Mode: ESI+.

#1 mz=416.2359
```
81.072 : 2%
91.054 : 2%
95.085 : 3%
105.069 : 6%
107.086 : 4%
117.073 : 2%
119.085 : 23% <C9H11+>
120.090 : 5%
133.101 : 12%
134.106 : 2%
136.126 : 2%
146.105 : 3%
147.118 : 5%
148.118 : 1%
175.113 : 2%
175.149 : 100% <C13H19+>
176.152 : 19%
177.161 : 3%
193.161 : 3%
194.154 : 2%
235.169 : 2%
295.190 : 4%
```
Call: [M+H]+ of C23H33N3O2S; best candidate, uncertain: Cc1cc(C(C)(C)C)cc(C)c1CN1CCN(c2ccc(S(N)(=O)=O)cc2)CC1. Confidence 0.53. tR 5.5 min.
Possible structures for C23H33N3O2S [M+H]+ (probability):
- Cc1cc(C(C)(C)C)cc(C)c1CN1CCN(c2ccc(S(N)(=O)=O)cc2)CC1 (0.53)
- none of these (0.47)

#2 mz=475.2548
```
95.086 : 3%
105.069 : 5% <C8H9+>
107.082 : 2%
109.101 : 3%
119.087 : 7%
121.102 : 3%
131.089 : 3%
133.101 : 7%
146.106 : 2%
147.119 : 4%
175.149 : 100% <C13H19+>
176.151 : 18%
193.158 : 2%
215.176 : 3%
235.170 : 4%
355.208 : 4%
369.142 : 5%
387.145 : 4%
405.162 : 7%
415.234 : 12% <C21H35O8+ (C2H4O2 lost)>
428.181 : 2%
473.229 : 3%
```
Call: Tentative composition C23H39O10+. Another ion of the same compound would help confirm this. Confidence 0.78. tR 5.5 min.

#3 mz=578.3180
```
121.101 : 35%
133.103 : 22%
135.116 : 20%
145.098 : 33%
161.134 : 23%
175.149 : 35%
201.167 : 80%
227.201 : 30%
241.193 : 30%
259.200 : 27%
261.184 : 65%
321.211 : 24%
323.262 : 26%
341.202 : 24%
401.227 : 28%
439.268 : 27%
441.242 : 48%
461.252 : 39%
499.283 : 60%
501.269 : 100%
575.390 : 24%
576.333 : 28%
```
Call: Tentative composition C27H48NO12+. This scan alone may not settle the call. tR 5.6 min.

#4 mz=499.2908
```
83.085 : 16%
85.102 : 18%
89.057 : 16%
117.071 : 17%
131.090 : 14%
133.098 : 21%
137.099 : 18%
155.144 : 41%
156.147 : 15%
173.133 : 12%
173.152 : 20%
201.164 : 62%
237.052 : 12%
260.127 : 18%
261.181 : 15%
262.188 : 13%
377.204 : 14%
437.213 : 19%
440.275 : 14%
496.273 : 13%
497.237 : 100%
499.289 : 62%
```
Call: Tentative composition C26H43O9+. Some main peaks are unassigned, so the spectrum may be mixed. tR 5.6 min.

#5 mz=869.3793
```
119.082 : 8%
147.117 : 10% <C11H15+>
177.112 : 9%
199.132 : 10% <C11H19O3+>
249.169 : 10% <C12H25O5+>
279.174 : 8% <C20H23O+>
307.211 : 13% <C15H31O6+>
368.229 : 11%
386.188 : 13% <C26H26O3+•>
429.743 : 10%
529.322 : 9% <C24H49O12+>
541.278 : 8%
689.318 : 15%
690.312 : 10% <C32H50O16+•>
749.346 : 14%
809.354 : 22% <C38H58NaO17+ (C2H4O2 lost)>
810.367 : 17%
811.361 : 15%
855.253 : 9%
865.468 : 9%
867.534 : 9%
869.378 : 100% <precursor>
```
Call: Tentative composition C40H62NaO19+. This scan alone may not settle the call. Confidence 0.81. tR 5.6 min.

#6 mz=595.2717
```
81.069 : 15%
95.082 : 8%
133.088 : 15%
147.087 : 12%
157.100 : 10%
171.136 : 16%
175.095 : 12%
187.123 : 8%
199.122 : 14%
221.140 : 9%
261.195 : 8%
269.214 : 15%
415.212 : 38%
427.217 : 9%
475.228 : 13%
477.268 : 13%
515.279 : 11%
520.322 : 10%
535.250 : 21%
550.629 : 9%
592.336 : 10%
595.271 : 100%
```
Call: Tentative composition C28H44NaO12+. This scan alone may not settle the call. tR 5.6 min.

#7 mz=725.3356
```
129.068 : 8%
133.086 : 10%
143.113 : 4%
189.111 : 5% <C9H17O4+>
225.163 : 4% <C17H21+>
227.200 : 6% <C14H27O2+>
263.148 : 5% <C12H23O6+>
267.205 : 7%
269.213 : 5%
345.210 : 5%
359.225 : 5%
425.235 : 12% <C19H37O10+>
485.250 : 14% <C28H37O7+>
508.272 : 6%
545.278 : 18% <C23H45O14+>
605.296 : 8% <C32H45O11+>
645.325 : 5% <C35H49O11+ (CH4O4 lost)>
665.315 : 26% <C34H49O13+ (C2H4O2 lost)>
667.294 : 13% <C33H47O14+ (C3H6O lost)>
722.409 : 9%
723.365 : 8%
725.338 : 100% <precursor>
```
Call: Tentative composition C36H53O15+. Confidence 0.53. tR 5.6 min.
Possible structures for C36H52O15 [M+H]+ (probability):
- Esulatin A, C=C1C(OCC(C)C)C(OC(C)=O)C(OC(C)=O)C(C)(C)C2OC2C(C)C(=O)C2(OC(C)=O)CC(C)(OC(C)=O)C(OC(C)=O)C2C1OC(C)=O (0.20)
- none of these (0.80)

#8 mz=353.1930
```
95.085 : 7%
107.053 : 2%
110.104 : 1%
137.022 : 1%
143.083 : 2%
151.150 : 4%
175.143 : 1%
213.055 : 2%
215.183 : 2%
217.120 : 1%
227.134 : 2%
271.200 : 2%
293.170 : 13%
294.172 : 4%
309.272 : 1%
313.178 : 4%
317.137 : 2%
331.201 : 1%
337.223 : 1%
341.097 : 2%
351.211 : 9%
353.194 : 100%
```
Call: Tentative composition C17H30NaO6+. tR 5.6 min.

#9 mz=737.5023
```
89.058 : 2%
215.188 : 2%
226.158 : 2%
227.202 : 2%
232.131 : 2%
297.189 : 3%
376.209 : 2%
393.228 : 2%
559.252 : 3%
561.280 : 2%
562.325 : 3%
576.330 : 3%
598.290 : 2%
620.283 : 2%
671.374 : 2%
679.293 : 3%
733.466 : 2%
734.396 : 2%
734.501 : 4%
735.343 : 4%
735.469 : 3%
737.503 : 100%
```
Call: The ion is C36H74NaO13+. Another ion of the same compound would help confirm this. tR 5.6 min.

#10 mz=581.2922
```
121.101 : 5% <C9H13+>
131.085 : 5% <C10H11+>
133.083 : 6%
133.100 : 4%
145.100 : 6%
147.117 : 5% <C11H15+>
173.132 : 7% <C13H17+>
177.112 : 5%
201.163 : 32% <C15H21+>
202.165 : 5%
227.202 : 6%
259.205 : 6% <C18H27O+>
397.251 : 5%
401.233 : 16%
403.207 : 6% <C21H32NaO6+>
461.249 : 10% <C24H38NaO7+>
463.234 : 11% <C25H35O8+>
501.269 : 9%
521.272 : 38% <C26H42NaO9+ (C2H4O2 lost)>
523.252 : 14%
524.250 : 7%
581.294 : 100% <precursor>
```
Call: Tentative composition C28H46NaO11+. Confidence 0.70. tR 5.6 min.

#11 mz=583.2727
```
95.089 : 2%
117.068 : 4%
131.087 : 3%
133.089 : 2%
133.103 : 3%
145.100 : 8% <C11H13+>
159.116 : 4% <C12H15+>
199.168 : 15% <C12H23O2+>
200.173 : 4%
201.164 : 29% <C15H21+>
202.168 : 6%
227.200 : 3% <C14H27O2+>
343.181 : 2%
403.215 : 5% <C16H35O11+>
461.253 : 2% <C26H37O7+>
463.232 : 11%
521.276 : 6%
523.252 : 20%
524.255 : 3%
569.385 : 2%
581.295 : 18%
583.274 : 100% <precursor>
```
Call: Tentative composition C27H44NaO12+. Confidence 0.58. tR 5.7 min.

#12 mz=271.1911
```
79.052 : 3%
81.070 : 20% <C6H9+>
82.072 : 3%
83.084 : 3%
94.072 : 3%
95.086 : 100% <C7H11+>
96.089 : 9%
99.081 : 3%
109.035 : 5%
109.098 : 13%
124.084 : 3%
129.054 : 4% <C6H9O3+>
133.101 : 10%
151.148 : 84% <C11H19+>
152.147 : 5%
170.161 : 2%
210.975 : 5%
211.174 : 3%
228.125 : 5%
231.135 : 5%
```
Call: Ion C15H27O4+, likely [M+H]+ of C15H26O4; structure open. This scan alone may not settle the call. Confidence 0.82. tR 5.7 min.

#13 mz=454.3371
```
89.059 : 3%
199.169 : 100% <C12H23O2+ from *CCOC(=O)CCCCCCCCC>
200.173 : 16%
437.311 : 19% <C22H45O8+ (NH3 lost)>
438.317 : 3%
454.337 : 6% <precursor>
```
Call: Likely CCCCCCCCCC(=O)OCCOCCOCCOCCOCCOCCO (C22H44O8, [M+NH4]+). Confidence 0.77. tR 5.7 min.
Possible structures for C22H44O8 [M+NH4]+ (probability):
- CCCCCCCCCC(=O)OCCOCCOCCOCCOCCOCCO (0.77)
- none of these (0.23)

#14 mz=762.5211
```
89.059 : 6% <C4H9O2+ from *CCOCCO>
90.064 : 1%
133.086 : 10%
177.111 : 3%
199.169 : 100% <C12H23O2+ from *CCOC(=O)CCCCCCCCC>
200.173 : 9%
243.197 : 2%
331.247 : 2%
595.332 : 1%
701.471 : 1%
745.497 : 9% <C36H73O15+ (NH3 lost)>
746.496 : 3%
759.476 : 1%
760.486 : 1%
762.521 : 91% <precursor>
```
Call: Likely CCCCCCCCCC(=O)OCCOCCOCCOCCOCCOCCOCCOCCOCCOCCOCCOCCOCCO (C36H72O15, [M+NH4]+). Likely class: Fatty Acyls. Confidence 0.73. tR 5.7 min.
Possible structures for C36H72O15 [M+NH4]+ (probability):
- CCCCCCCCCC(=O)OCCOCCOCCOCCOCCOCCOCCOCCOCCOCCOCCOCCOCCO (0.73)
- none of these (0.27)

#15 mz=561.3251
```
133.101 : 1%
199.171 : 3%
200.171 : 1%
201.163 : 1% <C15H21+>
227.202 : 1%
231.083 : 1% <C8H16NaO6+>
259.206 : 1% <C18H27O+>
319.231 : 1%
321.204 : 1% <C17H30NaO4+>
389.177 : 1% <C16H30NaO9+>
407.189 : 1%
439.270 : 1% <C24H39O7+>
501.268 : 1% <C23H42NaO10+ (C3H8O lost)>
503.322 : 3% <C26H47O9+ (H3NaO2 lost)>
504.324 : 1%
558.308 : 1%
558.370 : 1%
559.369 : 1%
561.325 : 100% <precursor>
```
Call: Likely CCCCCCCCCC(=O)OCCOCCOCCOCCOCCOCCOCCOCC(=O)O (C26H50O11, [M+Na]+). Confidence 0.71. tR 5.7 min.
Possible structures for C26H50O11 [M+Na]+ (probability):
- CCCCCCCCCC(=O)OCCOCCOCCOCCOCCOCCOCCOCC(=O)O (0.71)
- none of these (0.29)

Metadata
Sample origin: Homo sapiens
Mass spectrometer: maXis impact HD
Study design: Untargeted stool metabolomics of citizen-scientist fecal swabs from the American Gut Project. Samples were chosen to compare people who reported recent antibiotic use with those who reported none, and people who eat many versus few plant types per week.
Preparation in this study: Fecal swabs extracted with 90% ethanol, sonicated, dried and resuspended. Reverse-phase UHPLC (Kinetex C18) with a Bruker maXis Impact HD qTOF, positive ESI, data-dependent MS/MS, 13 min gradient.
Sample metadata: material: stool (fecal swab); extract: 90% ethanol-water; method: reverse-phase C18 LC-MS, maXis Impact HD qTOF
Project: American Gut Phase 1 - Metabolomics
Accession: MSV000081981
